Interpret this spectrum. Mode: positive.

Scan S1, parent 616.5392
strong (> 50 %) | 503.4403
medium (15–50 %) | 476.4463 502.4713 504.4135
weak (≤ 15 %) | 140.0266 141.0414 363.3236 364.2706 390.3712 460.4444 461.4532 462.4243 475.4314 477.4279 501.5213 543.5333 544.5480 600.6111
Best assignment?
Reads as inorganic or metal-containing ion. A better scan would help confirm this. tR 1164 s.

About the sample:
Species: Homo sapiens
MS platform: LTQ Orbitrap Velos
This injection: method: lipidomics, positive mode; material: Calu-3 2B4 cells; treatment: MERS-CoV delta35 mutant infection; time: 7 hours
Study: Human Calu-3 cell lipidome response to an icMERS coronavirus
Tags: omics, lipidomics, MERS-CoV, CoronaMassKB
